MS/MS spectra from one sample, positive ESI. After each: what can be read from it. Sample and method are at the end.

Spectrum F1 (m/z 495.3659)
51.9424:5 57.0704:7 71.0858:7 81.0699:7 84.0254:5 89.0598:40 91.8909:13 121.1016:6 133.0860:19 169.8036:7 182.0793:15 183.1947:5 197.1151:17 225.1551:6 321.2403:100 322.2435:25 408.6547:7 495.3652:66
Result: By mass alone: 133.0860 C6H13O3+, 121.1016 C9H13+, 89.0598 C4H9O2+, 81.0699 C6H9+, 71.0858 C5H11+, 57.0704 C4H9+. Tentative formulas, best first: C27H52NaO6+, score 0.15. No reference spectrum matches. Retention 378 s.

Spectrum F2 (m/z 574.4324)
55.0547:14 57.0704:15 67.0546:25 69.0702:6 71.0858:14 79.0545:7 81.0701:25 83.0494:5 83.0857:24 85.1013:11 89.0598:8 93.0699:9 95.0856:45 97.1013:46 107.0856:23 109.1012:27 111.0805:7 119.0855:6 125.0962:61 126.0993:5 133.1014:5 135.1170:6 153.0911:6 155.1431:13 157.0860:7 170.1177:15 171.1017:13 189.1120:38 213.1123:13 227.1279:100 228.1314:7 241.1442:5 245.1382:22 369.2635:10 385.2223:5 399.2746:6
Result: Tentative formulas, best first: C31H60NO8+, score 0.51. Under C31H60NO8+: main product ions: 399.2746 C22H39O6+, 369.2635 C21H37O5+, 245.1382 C12H21O5+, 241.1442 C13H21O4+, 227.1279 C12H19O4+, 213.1123 C11H17O4+, 189.1120 C9H17O4+, 171.1017 C9H15O3+, 170.1177 C9H16NO2+, 157.0860 C8H13O3+, 155.1431 C10H19O+, 153.0911 C9H13O2+, 135.1170 C10H15+, 133.1014 C10H13+, 125.0962 C8H13O+, 119.0855 C9H11+, 111.0805 C7H11O+, 109.1012 C8H13+, 107.0856 C8H11+, 97.1013 C7H13+, 95.0856 C7H11+, 93.0699 C7H9+, 85.1013 C6H13+, 83.0857 C6H11+, 83.0494 C5H7O+, 81.0701 C6H9+, 79.0545 C6H7+, 71.0858 C5H11+, 69.0702 C5H9+, 67.0546 C5H7+, 57.0704 C4H9+, 55.0547 C4H7+. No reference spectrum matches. Retention 374 s.

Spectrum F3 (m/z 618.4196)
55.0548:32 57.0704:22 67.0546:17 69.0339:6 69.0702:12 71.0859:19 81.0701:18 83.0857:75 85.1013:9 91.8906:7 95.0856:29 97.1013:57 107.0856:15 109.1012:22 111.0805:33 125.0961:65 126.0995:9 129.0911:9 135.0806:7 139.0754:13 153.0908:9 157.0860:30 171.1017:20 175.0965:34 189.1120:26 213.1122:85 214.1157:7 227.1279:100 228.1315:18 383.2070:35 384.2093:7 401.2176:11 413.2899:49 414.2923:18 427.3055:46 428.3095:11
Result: By mass alone: 171.1017 C9H15O3+, 157.0860 C8H13O3+, 135.0806 C9H11O+, 129.0911 C7H13O2+, 125.0961 C8H13O+, 111.0805 C7H11O+, 109.1012 C8H13+, 107.0856 C8H11+, 97.1013 C7H13+, 95.0856 C7H11+, 85.1013 C6H13+, 83.0857 C6H11+, 81.0701 C6H9+, 71.0859 C5H11+, 69.0702 C5H9+, 69.0339 C4H5O+, 67.0546 C5H7+, 57.0704 C4H9+, 55.0548 C4H7+. No formula scored well. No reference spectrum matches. Retention 375 s.

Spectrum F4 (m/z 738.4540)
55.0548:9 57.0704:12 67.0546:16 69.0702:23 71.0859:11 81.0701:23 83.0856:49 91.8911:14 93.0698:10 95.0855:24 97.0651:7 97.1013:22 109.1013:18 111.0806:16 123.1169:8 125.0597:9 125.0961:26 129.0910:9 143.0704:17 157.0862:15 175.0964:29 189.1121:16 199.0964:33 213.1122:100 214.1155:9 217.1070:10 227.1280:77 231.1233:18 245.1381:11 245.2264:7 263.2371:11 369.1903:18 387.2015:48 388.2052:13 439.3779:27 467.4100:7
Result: By mass alone: 157.0862 C8H13O3+, 143.0704 C7H11O3+, 129.0910 C7H13O2+, 125.0961 C8H13O+, 125.0597 C7H9O2+, 123.1169 C9H15+, 111.0806 C7H11O+, 109.1013 C8H13+, 97.1013 C7H13+, 97.0651 C6H9O+, 95.0855 C7H11+, 93.0698 C7H9+, 83.0856 C6H11+, 81.0701 C6H9+, 71.0859 C5H11+, 69.0702 C5H9+, 67.0546 C5H7+, 57.0704 C4H9+, 55.0548 C4H7+. Tentative formulas, best first: C36H69NO12P+, score 0.33; C41H65NNaO9+, score 0.09. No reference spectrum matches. Retention 376 s.

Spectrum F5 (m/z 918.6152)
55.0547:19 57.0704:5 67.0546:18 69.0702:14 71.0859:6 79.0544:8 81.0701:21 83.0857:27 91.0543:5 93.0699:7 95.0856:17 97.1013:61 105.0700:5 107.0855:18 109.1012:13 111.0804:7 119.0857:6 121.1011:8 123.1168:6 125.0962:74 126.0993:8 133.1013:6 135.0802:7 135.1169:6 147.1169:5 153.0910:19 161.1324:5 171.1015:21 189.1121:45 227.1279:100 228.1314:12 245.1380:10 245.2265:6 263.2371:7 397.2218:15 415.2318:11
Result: By mass alone: 171.1015 C9H15O3+, 161.1324 C12H17+, 147.1169 C11H15+, 135.1169 C10H15+, 135.0802 C9H11O+, 133.1013 C10H13+, 125.0962 C8H13O+, 123.1168 C9H15+, 121.1011 C9H13+, 119.0857 C9H11+, 111.0804 C7H11O+, 109.1012 C8H13+, 107.0855 C8H11+, 97.1013 C7H13+, 95.0856 C7H11+, 93.0699 C7H9+, 83.0857 C6H11+, 81.0701 C6H9+, 79.0544 C6H7+, 71.0859 C5H11+, 69.0702 C5H9+, 67.0546 C5H7+, 57.0704 C4H9+, 55.0547 C4H7+. No formula scored well. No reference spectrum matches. Retention 370 s.

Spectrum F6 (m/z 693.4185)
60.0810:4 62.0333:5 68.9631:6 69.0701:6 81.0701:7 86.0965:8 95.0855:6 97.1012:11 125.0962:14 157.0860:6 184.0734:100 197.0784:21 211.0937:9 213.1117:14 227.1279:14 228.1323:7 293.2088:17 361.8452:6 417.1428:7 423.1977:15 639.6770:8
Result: By mass alone: 157.0860 C8H13O3+, 125.0962 C8H13O+, 97.1012 C7H13+, 95.0855 C7H11+, 86.0965 C5H12N+, 81.0701 C6H9+, 69.0701 C5H9+. No formula scored well. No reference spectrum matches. Retention 368 s.

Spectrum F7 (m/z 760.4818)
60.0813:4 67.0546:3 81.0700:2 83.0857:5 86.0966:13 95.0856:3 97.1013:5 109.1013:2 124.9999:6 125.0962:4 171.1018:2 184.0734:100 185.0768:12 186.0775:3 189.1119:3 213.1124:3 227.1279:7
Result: By mass alone: 97.1013 C7H13+, 86.0966 C5H12N+. No formula scored well. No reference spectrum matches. Retention 372 s.

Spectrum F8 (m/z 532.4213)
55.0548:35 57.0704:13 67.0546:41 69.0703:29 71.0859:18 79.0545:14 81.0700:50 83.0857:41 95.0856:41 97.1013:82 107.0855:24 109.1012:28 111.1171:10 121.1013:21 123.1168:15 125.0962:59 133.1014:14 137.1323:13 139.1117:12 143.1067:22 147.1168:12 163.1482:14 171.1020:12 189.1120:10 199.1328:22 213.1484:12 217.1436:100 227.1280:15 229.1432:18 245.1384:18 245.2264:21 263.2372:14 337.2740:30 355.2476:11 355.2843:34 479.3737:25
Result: Tentative formulas, best first: C29H58NO7+, score 0.85. Under C29H58NO7+: peaks explained: 479.3737 C29H51O5+, 355.2843 C21H39O4+, 263.2372 C18H31O+, 245.2264 C18H29+, 245.1384 C12H21O5+, 229.1432 C12H21O4+, 227.1280 C12H19O4+, 217.1436 C11H21O4+, 213.1484 C12H21O3+, 199.1328 C11H19O3+, 189.1120 C9H17O4+, 171.1020 C9H15O3+, 163.1482 C12H19+, 147.1168 C11H15+, 143.1067 C8H15O2+, 139.1117 C9H15O+, 137.1323 C10H17+, 133.1014 C10H13+, 125.0962 C8H13O+, 123.1168 C9H15+, 121.1013 C9H13+, 111.1171 C8H15+, 109.1012 C8H13+, 107.0855 C8H11+, 97.1013 C7H13+, 95.0856 C7H11+, 83.0857 C6H11+, 81.0700 C6H9+, 79.0545 C6H7+, 71.0859 C5H11+, 69.0703 C5H9+, 67.0546 C5H7+, 57.0704 C4H9+, 55.0548 C4H7+. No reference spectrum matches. Retention 374 s.

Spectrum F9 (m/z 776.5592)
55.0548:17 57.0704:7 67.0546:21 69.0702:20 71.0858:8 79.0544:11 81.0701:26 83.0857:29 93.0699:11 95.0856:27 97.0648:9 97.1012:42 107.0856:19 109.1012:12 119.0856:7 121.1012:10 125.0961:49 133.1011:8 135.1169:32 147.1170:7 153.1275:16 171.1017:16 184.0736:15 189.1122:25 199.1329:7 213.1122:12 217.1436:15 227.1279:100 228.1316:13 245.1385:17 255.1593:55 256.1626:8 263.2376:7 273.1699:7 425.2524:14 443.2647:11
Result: By mass alone: 171.1017 C9H15O3+, 153.1275 C10H17O+, 147.1170 C11H15+, 135.1169 C10H15+, 133.1011 C10H13+, 125.0961 C8H13O+, 121.1012 C9H13+, 119.0856 C9H11+, 109.1012 C8H13+, 107.0856 C8H11+, 97.1012 C7H13+, 97.0648 C6H9O+, 95.0856 C7H11+, 93.0699 C7H9+, 83.0857 C6H11+, 81.0701 C6H9+, 79.0544 C6H7+, 71.0858 C5H11+, 69.0702 C5H9+, 67.0546 C5H7+, 57.0704 C4H9+, 55.0548 C4H7+. No formula scored well. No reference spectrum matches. Retention 370 s.

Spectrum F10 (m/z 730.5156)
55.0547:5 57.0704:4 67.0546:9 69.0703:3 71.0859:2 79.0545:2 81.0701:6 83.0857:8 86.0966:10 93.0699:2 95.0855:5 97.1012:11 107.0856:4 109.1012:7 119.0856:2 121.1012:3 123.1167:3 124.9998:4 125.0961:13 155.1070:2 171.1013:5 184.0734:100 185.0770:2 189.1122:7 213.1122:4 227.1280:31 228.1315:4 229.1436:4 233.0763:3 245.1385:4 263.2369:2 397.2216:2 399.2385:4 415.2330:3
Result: By mass alone: 125.0961 C8H13O+, 109.1012 C8H13+, 97.1012 C7H13+, 95.0855 C7H11+, 86.0966 C5H12N+, 83.0857 C6H11+, 81.0701 C6H9+, 67.0546 C5H7+. Tentative formulas, best first: C45H68N3O5+, score 0.14. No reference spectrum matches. Retention 373 s.

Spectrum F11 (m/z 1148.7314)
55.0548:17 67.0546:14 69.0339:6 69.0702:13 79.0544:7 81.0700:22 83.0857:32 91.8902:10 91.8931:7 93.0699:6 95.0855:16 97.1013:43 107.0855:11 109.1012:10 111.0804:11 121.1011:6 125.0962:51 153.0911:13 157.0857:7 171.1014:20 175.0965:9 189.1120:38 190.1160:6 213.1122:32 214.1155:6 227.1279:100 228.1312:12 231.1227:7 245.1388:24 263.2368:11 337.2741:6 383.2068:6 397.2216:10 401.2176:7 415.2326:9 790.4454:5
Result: By mass alone: 171.1014 C9H15O3+, 157.0857 C8H13O3+, 153.0911 C9H13O2+, 125.0962 C8H13O+, 121.1011 C9H13+, 111.0804 C7H11O+, 109.1012 C8H13+, 107.0855 C8H11+, 97.1013 C7H13+, 95.0855 C7H11+, 93.0699 C7H9+, 83.0857 C6H11+, 81.0700 C6H9+, 79.0544 C6H7+, 69.0702 C5H9+, 69.0339 C4H5O+, 67.0546 C5H7+, 55.0548 C4H7+. No formula scored well. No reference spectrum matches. Retention 374 s.

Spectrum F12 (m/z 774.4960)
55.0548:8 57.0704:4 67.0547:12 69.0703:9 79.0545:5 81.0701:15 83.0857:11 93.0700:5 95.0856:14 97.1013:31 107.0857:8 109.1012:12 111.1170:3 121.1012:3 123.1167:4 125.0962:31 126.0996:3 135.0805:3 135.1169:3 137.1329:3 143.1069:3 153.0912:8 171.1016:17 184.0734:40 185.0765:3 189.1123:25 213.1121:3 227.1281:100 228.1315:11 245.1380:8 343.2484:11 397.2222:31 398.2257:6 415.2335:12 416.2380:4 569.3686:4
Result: By mass alone: 171.1016 C9H15O3+, 153.0912 C9H13O2+, 125.0962 C8H13O+, 109.1012 C8H13+, 107.0857 C8H11+, 97.1013 C7H13+, 95.0856 C7H11+, 83.0857 C6H11+, 81.0701 C6H9+, 69.0703 C5H9+, 67.0547 C5H7+, 55.0548 C4H7+. No formula scored well. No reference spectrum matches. Retention 377 s.

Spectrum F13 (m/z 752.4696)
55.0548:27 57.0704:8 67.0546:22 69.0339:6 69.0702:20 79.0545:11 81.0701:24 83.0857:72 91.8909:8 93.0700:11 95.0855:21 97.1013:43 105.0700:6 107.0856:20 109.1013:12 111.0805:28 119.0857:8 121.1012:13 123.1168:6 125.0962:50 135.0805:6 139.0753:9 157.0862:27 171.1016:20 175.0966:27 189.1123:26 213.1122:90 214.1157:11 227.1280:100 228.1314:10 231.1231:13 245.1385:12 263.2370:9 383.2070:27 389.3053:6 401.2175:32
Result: By mass alone: 171.1016 C9H15O3+, 157.0862 C8H13O3+, 135.0805 C9H11O+, 125.0962 C8H13O+, 123.1168 C9H15+, 121.1012 C9H13+, 119.0857 C9H11+, 111.0805 C7H11O+, 109.1013 C8H13+, 107.0856 C8H11+, 105.0700 C8H9+, 97.1013 C7H13+, 95.0855 C7H11+, 93.0700 C7H9+, 83.0857 C6H11+, 81.0701 C6H9+, 79.0545 C6H7+, 69.0702 C5H9+, 69.0339 C4H5O+, 67.0546 C5H7+, 57.0704 C4H9+, 55.0548 C4H7+. Tentative formulas, best first: C39H66N3O11+, score 0.42; C37H71NO12P+, score 0.26. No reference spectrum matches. Retention 380 s.

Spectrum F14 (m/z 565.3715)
57.0704:6[C4H9+] 67.0546:9[C5H7+] 69.0703:6[C5H9+] 71.0860:5[C5H11+] 81.0701:13[C6H9+] 83.0856:10[C6H11+] 91.8899:9 91.8928:8 93.0698:6[C7H9+] 95.0855:13[C7H11+] 97.1012:10[C7H13+] 101.8555:4 109.1013:19[C8H13+] 111.0804:7[C7H11O+] 123.1170:6[C9H15+] 125.0962:13[C8H13O+] 143.0704:20[C7H11O3+] 157.0862:6[C8H13O3+] 171.1019:7[C9H15O3+] 189.1120:6[C9H17O4+] 193.9037:5 199.0964:11[C10H15O4+] 211.0941:29[C9H16NaO4+] 213.1122:14[C11H17O4+] 217.1068:5[C10H17O5+] 227.1278:8[C12H19O4+] 231.1230:8[C11H19O5+] 245.1379:9[C12H21O5+] 267.1205:14[C12H20NaO5+] 288.0029:4 321.2398:34[C18H34NaO3+] 371.2066:16[C19H31O7+] 377.2671:20[C21H38NaO4+] 379.4099:5 433.1433:4 565.3716:100[precursor]
Result: Likely formula C30H54O8 ([M+Na]+, ion C30H54NaO8+). Another ion of the same compound would help confirm this. Retention 368 s.

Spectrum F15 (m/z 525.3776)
55.0547:8[C4H7+] 57.0704:16[C4H9+] 67.0545:15[C5H7+] 69.0702:11[C5H9+] 71.0859:14[C5H11+] 74.0968:6 79.0543:6[C6H7+] 81.0700:28[C6H9+] 83.0856:21[C6H11+] 85.1013:7[C6H13+] 89.0598:100 93.0700:6[C7H9+] 95.0856:23[C7H11+] 97.1013:45[C7H13+] 107.0855:16[C8H11+] 109.1013:12[C8H13+] 119.0855:6[C9H11+] 123.1168:8[C9H15+] 125.0961:39[C8H13O+] 133.0860:82 135.1168:6[C10H15+] 147.1172:7[C11H15+] 171.1020:9[C9H15O3+] 177.1122:15 189.1121:24[C9H17O4+] 211.0937:6 213.1568:5 227.1281:48[C12H19O4+] 239.1477:6 245.1387:14[C12H21O5+] 245.2258:7[C18H29+] 283.1758:8[C12H27O7+] 292.2276:7 327.2011:32 337.2737:6[C21H37O3+] 525.3768:13[precursor]
Result: Ion formula probably C30H53O7+. Retention 372 s.

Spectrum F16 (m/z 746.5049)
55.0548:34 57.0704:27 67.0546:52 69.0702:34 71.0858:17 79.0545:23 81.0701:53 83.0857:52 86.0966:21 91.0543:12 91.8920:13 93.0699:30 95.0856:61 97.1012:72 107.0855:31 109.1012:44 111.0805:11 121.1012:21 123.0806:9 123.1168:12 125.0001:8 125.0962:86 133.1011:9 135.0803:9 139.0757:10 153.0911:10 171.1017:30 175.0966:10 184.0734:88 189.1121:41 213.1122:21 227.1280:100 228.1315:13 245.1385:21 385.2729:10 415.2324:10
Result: By mass alone: 171.1017 C9H15O3+, 153.0911 C9H13O2+, 139.0757 C8H11O2+, 135.0803 C9H11O+, 133.1011 C10H13+, 125.0962 C8H13O+, 123.1168 C9H15+, 123.0806 C8H11O+, 121.1012 C9H13+, 111.0805 C7H11O+, 109.1012 C8H13+, 107.0855 C8H11+, 97.1012 C7H13+, 95.0856 C7H11+, 93.0699 C7H9+, 91.0543 C7H7+, 86.0966 C5H12N+, 83.0857 C6H11+, 81.0701 C6H9+, 79.0545 C6H7+, 71.0858 C5H11+, 69.0702 C5H9+, 67.0546 C5H7+, 57.0704 C4H9+, 55.0548 C4H7+. No formula scored well. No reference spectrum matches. Retention 379 s.

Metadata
Sample origin: Homo sapiens
MS platform: Q Exactive
Material: human milk
